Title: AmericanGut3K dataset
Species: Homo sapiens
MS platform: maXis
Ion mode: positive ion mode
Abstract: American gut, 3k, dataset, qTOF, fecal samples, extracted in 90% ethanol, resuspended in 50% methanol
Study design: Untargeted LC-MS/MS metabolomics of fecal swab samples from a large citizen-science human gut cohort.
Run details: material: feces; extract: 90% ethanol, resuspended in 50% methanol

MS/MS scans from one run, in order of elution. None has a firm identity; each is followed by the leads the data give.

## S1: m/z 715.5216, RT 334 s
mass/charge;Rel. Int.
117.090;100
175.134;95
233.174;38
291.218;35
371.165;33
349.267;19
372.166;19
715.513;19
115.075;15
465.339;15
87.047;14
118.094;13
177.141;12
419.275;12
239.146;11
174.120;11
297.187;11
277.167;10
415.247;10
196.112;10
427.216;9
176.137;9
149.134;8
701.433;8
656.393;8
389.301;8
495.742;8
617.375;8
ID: The ion is C36H75O13+. A better scan would help confirm this.

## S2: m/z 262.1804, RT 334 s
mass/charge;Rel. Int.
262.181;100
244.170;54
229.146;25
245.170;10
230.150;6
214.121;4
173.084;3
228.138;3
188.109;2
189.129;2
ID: Ion formula probably C16H24NO2+. A better scan would help confirm this.

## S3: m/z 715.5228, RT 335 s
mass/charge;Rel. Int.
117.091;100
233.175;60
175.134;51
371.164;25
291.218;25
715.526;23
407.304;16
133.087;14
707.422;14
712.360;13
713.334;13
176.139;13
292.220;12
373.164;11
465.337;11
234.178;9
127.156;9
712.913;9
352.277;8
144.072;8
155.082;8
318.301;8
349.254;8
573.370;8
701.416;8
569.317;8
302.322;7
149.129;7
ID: The ion is C36H75O13+. A better scan would help confirm this.

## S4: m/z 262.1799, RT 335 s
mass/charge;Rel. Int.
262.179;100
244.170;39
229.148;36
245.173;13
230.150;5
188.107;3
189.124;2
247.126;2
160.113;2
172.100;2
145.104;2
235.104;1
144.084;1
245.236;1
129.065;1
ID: Ion formula probably C16H24NO2+. A better scan would help confirm this.

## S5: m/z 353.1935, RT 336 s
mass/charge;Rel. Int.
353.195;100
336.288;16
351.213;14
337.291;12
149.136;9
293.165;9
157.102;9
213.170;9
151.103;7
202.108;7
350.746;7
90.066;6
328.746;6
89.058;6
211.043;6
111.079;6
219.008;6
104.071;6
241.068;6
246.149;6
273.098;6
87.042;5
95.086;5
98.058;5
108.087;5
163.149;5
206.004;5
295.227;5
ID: Ion formula probably C17H30NaO6+. A better scan would help confirm this.

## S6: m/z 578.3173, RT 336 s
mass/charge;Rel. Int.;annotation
201.164;100;C15H21+
501.270;61;
145.100;21;C11H13+
261.182;17;
502.272;13;
202.167;13;
131.085;8;C10H11+
381.225;8;
578.325;8;
441.246;6;C23H37O8+
119.083;6;
503.268;5;
159.116;5;C12H15+
107.086;5;C8H11+
133.102;5;
173.132;5;C13H17+
95.084;5;
160.120;5;
442.255;5;
117.071;4;
262.192;4;
439.263;4;
105.069;4;
135.118;4;
523.245;3;
175.149;3;
339.213;3;
157.102;3;
ID: Ion formula probably C27H48NO12+. Estimated probability 0.67.

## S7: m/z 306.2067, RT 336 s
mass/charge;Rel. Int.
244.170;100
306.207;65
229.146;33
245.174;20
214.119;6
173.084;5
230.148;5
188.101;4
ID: The ion is C18H28NO3+. A better scan would help confirm this.

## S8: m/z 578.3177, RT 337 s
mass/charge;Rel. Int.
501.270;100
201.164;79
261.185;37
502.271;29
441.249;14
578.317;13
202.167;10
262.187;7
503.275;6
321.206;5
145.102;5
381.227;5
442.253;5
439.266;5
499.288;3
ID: Ion formula probably C27H48NO12+.

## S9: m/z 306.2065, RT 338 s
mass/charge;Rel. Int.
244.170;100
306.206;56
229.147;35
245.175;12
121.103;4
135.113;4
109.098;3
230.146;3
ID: The ion is C18H28NO3+. A better scan would help confirm this.

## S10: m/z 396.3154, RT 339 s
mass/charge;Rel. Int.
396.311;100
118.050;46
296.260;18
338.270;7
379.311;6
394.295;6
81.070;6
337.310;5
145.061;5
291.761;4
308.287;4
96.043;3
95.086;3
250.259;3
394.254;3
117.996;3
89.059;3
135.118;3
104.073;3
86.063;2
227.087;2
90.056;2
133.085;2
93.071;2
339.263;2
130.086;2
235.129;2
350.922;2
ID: By mass alone: 145.061 C5H9N2O3+, 118.050 C4H8NO3+, 89.059 C4H9O2+, 81.070 C6H9+. No confident formula. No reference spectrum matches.

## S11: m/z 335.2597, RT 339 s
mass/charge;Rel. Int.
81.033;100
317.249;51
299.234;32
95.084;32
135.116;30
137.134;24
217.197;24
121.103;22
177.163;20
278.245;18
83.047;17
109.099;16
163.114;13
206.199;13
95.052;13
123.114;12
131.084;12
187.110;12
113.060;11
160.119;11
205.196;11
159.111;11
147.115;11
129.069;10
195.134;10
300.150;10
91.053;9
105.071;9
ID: Neutral losses: H2O to 317.249. By mass alone: 135.116 C10H15+, 81.033 C5H5O+. No confident formula. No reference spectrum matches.

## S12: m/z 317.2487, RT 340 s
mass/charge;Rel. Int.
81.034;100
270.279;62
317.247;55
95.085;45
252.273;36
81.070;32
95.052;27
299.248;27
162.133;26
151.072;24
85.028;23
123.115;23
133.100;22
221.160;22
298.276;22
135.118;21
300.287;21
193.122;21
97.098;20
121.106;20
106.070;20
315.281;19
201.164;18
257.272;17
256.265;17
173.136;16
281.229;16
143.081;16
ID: Ion formula probably C21H33O2+. A better scan would help confirm this. Much of the strong signal is not assigned to this ion.

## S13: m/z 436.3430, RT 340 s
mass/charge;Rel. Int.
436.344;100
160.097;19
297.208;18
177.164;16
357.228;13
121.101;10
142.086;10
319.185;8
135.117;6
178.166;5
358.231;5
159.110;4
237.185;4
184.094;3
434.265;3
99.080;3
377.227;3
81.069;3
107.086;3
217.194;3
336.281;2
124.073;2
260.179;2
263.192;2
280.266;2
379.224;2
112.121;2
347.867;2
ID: By mass alone: 142.086 C7H12NO2+, 135.117 C10H15+, 121.101 C9H13+, 99.080 C6H11O+, 81.069 C6H9+. No confident formula. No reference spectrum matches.

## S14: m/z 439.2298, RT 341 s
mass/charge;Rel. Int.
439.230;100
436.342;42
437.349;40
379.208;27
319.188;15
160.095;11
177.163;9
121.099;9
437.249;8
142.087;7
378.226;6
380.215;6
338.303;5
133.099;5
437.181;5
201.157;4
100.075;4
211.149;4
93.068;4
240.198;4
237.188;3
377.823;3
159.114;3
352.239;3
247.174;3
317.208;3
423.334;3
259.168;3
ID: Ion formula probably C21H36NaO8+.

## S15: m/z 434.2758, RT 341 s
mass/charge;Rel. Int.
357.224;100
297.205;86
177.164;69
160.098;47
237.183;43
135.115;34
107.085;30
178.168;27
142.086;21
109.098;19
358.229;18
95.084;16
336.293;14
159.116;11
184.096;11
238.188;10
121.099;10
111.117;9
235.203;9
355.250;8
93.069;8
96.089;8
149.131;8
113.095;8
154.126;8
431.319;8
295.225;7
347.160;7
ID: Ion formula probably C21H40NO8+. A better scan would help confirm this.

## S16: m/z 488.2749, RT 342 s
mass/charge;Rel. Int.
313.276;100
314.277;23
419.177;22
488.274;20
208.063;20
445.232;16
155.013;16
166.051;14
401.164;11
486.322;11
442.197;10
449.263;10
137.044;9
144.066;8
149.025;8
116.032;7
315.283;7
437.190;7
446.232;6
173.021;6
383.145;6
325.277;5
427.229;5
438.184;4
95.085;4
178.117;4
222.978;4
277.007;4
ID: The ion is C22H44NNaO7P+. This ion alone may not settle the call.

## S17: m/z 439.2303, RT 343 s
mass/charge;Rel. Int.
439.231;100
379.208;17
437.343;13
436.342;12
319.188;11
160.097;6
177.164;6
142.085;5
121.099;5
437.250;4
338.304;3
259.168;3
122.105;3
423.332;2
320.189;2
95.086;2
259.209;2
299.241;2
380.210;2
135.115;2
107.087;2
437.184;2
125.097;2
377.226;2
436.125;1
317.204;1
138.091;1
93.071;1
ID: Ion formula probably C21H36NaO8+.

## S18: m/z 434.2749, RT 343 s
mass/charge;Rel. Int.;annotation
177.164;100;C13H21+
297.206;85;C17H29O4+
357.224;68;
121.101;38;C9H13+
237.187;31;
95.086;25;
358.230;21;
107.084;18;C8H11+
135.115;15;
178.168;13;
160.096;13;C7H14NO3+
142.086;10;
122.103;9;
81.071;9;
79.053;8;
432.292;6;
195.175;6;C13H23O+
434.280;6;
375.213;6;
123.119;6;
337.294;6;
295.227;6;C18H31O3+
96.087;5;
93.068;5;
161.136;5;
298.213;5;
139.110;5;
175.160;5;
ID: C21H40NO8+; most likely C21H36O8 as [M+NH4]+. No structure assigned. A better scan would help confirm this. Estimated probability 0.92.
Structure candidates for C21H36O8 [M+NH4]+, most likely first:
  [7-acetyloxy-4,4-bis(3-acetyloxypropyl)heptyl] acetate, CC(=O)OCCCC(CCCOC(C)=O)(CCCOC(C)=O)CCCOC(C)=O 0.18
  [(2S,3S,4R)-2,3,4-triacetyloxytridecyl] acetate, CCCCCCCCCC(OC(C)=O)C(OC(C)=O)C(COC(C)=O)OC(C)=O 0.03
  none of these 0.79

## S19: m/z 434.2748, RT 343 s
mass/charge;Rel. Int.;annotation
357.226;100;C19H33O6+
177.164;96;
297.207;65;
237.185;45;C15H25O2+
121.100;42;C9H13+
135.117;38;C10H15+
298.208;26;
358.231;26;
109.100;17;C8H13+
160.095;15;
295.227;13;C18H31O3+
95.087;12;
107.085;11;C8H11+
124.118;10;
238.182;10;
377.230;9;
81.069;8;C6H9+
93.070;8;C7H9+
193.159;7;
142.088;7;
195.176;6;
111.117;6;C8H15+
79.053;6;
357.168;5;
375.216;5;
217.199;5;
355.250;5;
150.135;5;
ID: C21H40NO8+; most likely C21H36O8 as [M+NH4]+. No structure assigned. A better scan would help confirm this. Estimated probability 0.92.
Structure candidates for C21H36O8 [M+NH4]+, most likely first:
  [7-acetyloxy-4,4-bis(3-acetyloxypropyl)heptyl] acetate, CC(=O)OCCCC(CCCOC(C)=O)(CCCOC(C)=O)CCCOC(C)=O 0.18
  [(2S,3S,4R)-2,3,4-triacetyloxytridecyl] acetate, CCCCCCCCCC(OC(C)=O)C(OC(C)=O)C(COC(C)=O)OC(C)=O 0.03
  none of these 0.79
